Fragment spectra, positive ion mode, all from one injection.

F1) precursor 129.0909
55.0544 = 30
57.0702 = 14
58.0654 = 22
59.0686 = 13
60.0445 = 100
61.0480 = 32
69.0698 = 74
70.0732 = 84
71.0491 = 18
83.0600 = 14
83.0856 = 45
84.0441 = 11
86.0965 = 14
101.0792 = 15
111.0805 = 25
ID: Neutral losses: CH2O2 to 83.0856, C2H4O2 to 69.0698. Small ions: 111.0805 C7H11O+, 84.0441 C4H6NO+, 83.0856 C6H11+, 83.0600 C4H7N2+, 71.0491 C4H7O+, 69.0698 C5H9+, 60.0445 C2H6NO+, 58.0654 C3H8N+, 57.0702 C4H9+, 55.0544 C4H7+. The spectrum may be mixed. RT 1377 s. Energy setting: 40.

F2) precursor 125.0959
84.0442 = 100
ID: Tentative composition C8H13O+. A better scan would help confirm this. The spectrum may be mixed. RT 1378 s. Energy setting: 40.

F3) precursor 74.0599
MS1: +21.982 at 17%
56.0497 = 7 [C3H6N+]
57.0338 = 3 [C3H5O+]
57.0450 = 4
66.8307 = 2
72.2853 = 2
74.0600 = 100 [precursor]
ID: C3H8NO+; most likely C3H7NO as [M+H]+. No structure assigned. Estimated probability 0.88. RT 1378 s. Energy setting: 40.
Structure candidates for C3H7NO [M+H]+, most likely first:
Aminoacetone, CC(=O)CN 0.31
not listed 0.69

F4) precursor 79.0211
61.0108 = 16 [C2H5S+]
62.0184 = 3
62.9901 = 2 [CH3OS+]
63.9978 = 52
74.2835 = 2
79.0212 = 100 [precursor]
ID: [M+H]+ of C2H6OS; best candidate, uncertain: Dimethyl sulfoxide, C[S+](C)[O-]. Estimated probability 0.65. RT 1378 s. Energy setting: 40.
Structure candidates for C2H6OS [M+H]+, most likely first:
Dimethyl sulfoxide, C[S+](C)[O-] 0.65
not listed 0.35

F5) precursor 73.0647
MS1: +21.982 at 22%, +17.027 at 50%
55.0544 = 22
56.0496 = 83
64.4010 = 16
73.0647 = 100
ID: C4H9O+; most likely C4H8O as [M+H]+. No structure assigned. RT 1378 s. Energy setting: 40.

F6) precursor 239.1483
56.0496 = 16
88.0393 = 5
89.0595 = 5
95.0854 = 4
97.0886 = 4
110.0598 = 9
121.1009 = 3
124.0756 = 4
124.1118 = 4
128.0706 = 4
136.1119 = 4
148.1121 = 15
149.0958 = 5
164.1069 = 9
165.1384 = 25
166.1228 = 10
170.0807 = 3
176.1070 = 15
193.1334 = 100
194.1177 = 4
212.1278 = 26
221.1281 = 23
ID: Small ions: 165.1384 C10H17N2+, 164.1069 C10H14NO+, 110.0598 C6H8NO+, 89.0595 C4H9O2+, 88.0393 C3H6NO2+, 56.0496 C3H6N+. The spectrum may be mixed. RT 1379 s. Energy setting: 40.

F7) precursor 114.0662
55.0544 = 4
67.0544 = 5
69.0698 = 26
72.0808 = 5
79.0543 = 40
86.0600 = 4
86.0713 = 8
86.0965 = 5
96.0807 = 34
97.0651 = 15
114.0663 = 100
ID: Tentative composition C4H8N3O+. This spectrum alone may not be enough to confirm it. The spectrum may be mixed. RT 1379 s. Energy setting: 40.

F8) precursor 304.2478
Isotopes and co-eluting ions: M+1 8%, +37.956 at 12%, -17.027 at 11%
69.0698 = 37 [C5H9+]
83.0848 = 13 [C6H11+]
91.0543 = 19 [C7H7+]
107.0033 = 13
111.1168 = 100 [C8H15+]
139.8382 = 14
199.1690 = 21 [C12H23O2+]
232.2220 = 22
ID: [M+NH4]+ of C16H30O4, probably 2,2,4-Trimethyl-1,3-pentadienol diisobutyrate, CC(C)C(=O)OCC(C)(C)C(OC(=O)C(C)C)C(C)C. Estimated probability 0.72. RT 1380 s. Energy setting: 40.
Structure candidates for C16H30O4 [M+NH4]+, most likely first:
2,2,4-Trimethyl-1,3-pentadienol diisobutyrate, CC(C)C(=O)OCC(C)(C)C(OC(=O)C(C)C)C(C)C 0.72
(3-butanoyloxy-2,2,4-trimethylpentyl) butanoate, CCCC(=O)OCC(C)(C)C(OC(=O)CCC)C(C)C 0.08
2,4,4-trimethylpentane-1,3-diyl bis(2-methylpropanoate), CC(C)C(=O)OCC(C)C(OC(=O)C(C)C)C(C)(C)C 0.03
not listed 0.17

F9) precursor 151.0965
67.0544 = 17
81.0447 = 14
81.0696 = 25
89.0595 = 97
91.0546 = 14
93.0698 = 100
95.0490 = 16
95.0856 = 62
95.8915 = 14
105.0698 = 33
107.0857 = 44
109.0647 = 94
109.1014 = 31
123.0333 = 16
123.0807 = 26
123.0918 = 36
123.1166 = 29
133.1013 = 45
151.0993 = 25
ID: Small ions: 123.0918 C7H11N2+, 89.0595 C4H9O2+, 81.0447 C4H5N2+. Possible markers: 89.0595 (polyethylene glycol unit). The spectrum may be mixed. RT 1380 s. Energy setting: 40.

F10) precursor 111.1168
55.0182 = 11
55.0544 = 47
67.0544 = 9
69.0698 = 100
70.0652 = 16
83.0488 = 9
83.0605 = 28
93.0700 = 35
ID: Neutral losses: C3H6 to 69.0698, C4H8 to 55.0544. Small ions: 69.0698 C5H9+, 67.0544 C5H7+, 55.0544 C4H7+. The spectrum may be mixed. RT 1382 s. Energy setting: 40.

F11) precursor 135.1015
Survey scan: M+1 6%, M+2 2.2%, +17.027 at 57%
73.0647 = 100 [C4H9O+]
89.0598 = 19 [C4H9O2+]
93.0701 = 23
95.0494 = 14
107.0493 = 26
107.0854 = 23
ID: C6H15O3+; most likely C6H14O3 as [M+H]+. No structure assigned. Likely class: Organooxygen compounds. A better scan would help confirm this. Estimated probability 0.82. RT 1383 s. Energy setting: 40.
Structure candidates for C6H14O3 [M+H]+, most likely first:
2-(2-Ethoxyethoxy)ethanol, CCOCCOCCO 0.44
2-(3-methoxypropoxy)ethanol, COCCCOCCO 0.03
not listed 0.53

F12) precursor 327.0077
57.0700 = 100 [C4H9+]
67.0541 = 12 [C5H7+]
81.0694 = 3
98.9841 = 98
109.1013 = 15 [C8H13+]
109.1085 = 3
127.1117 = 58 [C8H15O+]
174.9924 = 18
226.2158 = 6
232.8139 = 4
233.0353 = 4
251.0006 = 4
309.1596 = 4
ID: Tentative composition C9H19Cl3O4P+. Estimated probability 0.62. The spectrum may be mixed. RT 1383 s. Energy setting: 40.

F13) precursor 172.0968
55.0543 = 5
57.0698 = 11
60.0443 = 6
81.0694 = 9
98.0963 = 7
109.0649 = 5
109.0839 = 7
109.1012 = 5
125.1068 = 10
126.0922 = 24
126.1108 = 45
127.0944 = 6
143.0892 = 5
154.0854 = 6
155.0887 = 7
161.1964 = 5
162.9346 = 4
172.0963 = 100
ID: The ion is C8H14NO3+. The spectrum may be mixed. RT 1383 s. Energy setting: 40.

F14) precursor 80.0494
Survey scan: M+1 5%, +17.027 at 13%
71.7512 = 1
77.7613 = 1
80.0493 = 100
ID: The ion is C5H6N+. A better scan would help confirm this. RT 1384 s. Energy setting: 40.

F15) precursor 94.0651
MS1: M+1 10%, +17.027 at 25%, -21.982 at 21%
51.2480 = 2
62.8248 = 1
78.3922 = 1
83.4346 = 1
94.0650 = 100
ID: Tentative composition C6H8N+. This ion alone may not settle the call. RT 1384 s. Energy setting: 40.

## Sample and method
MS platform: Thermo Q Exactive HF-X Orbitrap
Study design: Untargeted metabolomics of mouse cortex and hippocampus compares normal daily sleep, rebound sleep after gentle sleep deprivation, and sickness sleep after LPS injection. All samples were collected at the same time of day to remove circadian effects.
This injection: method: data-dependent MS/MS, positive mode; run type: pooled QC; material: Brain; chromatography: HILIC; SeQuant ZIC- pHILIC (150 x 2.1mm,5um)
Title: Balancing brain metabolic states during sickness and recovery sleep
